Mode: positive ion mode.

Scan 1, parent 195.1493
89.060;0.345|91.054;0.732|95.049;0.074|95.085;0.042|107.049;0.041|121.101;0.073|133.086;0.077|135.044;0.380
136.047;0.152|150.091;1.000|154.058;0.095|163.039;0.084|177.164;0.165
Ion formula probably C11H19N2O+. Estimated probability 0.89. Retention time: 2.1 min.
Annotated peaks: 91.054: C7H7+; 95.049: C6H7O+; 95.085: C7H11+; 107.049: C7H7O+ loss of C4H12N2; 121.101: C9H13+ loss of C2H6N2O; 150.091: C9H12NO+ loss of C2H7N

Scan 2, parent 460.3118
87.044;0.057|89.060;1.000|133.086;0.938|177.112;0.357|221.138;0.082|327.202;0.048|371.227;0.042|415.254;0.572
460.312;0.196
[M+NH4]+ of C20H42O10; best candidate, uncertain: PEG-10EO, CCOCCOCCOCCOCCOCCOCCOCCOCCOCCO. Likely class: Organooxygen compounds. Estimated probability 0.55. Retention time: 2.1 min.
Chance of each structure for C20H42O10 [M+NH4]+: PEG-10EO, CCOCCOCCOCCOCCOCCOCCOCCOCCOCCO (55%); not listed (45%)
Annotated peaks: 87.044: C4H7O2+; 89.060: C4H9O2+; 133.086: C6H13O3+; 177.112: C8H17O4+; 221.138: C10H21O5+; 327.202: C14H31O8+; 371.227: C16H35O9+ loss of C4H11NO; 415.254: C18H39O10+ loss of C2H7N; 460.312: precursor

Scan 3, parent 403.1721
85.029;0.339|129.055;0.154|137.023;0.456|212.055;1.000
Fragments with one fitting formula: 85.029 C4H5O2+. Candidate ion formulas, none certain: C17H27N2O9+, score 0.37; C18H31N2O4S2+, score 0.11. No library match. Retention time: 2.2 min.

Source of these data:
Sample origin: Amycolatopsis
Mass spectrometer: Q-Exactive
Study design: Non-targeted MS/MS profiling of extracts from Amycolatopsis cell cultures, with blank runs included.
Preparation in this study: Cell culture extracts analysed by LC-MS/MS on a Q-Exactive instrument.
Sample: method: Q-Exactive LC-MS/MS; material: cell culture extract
Data set: Amycolatopsis Extracts
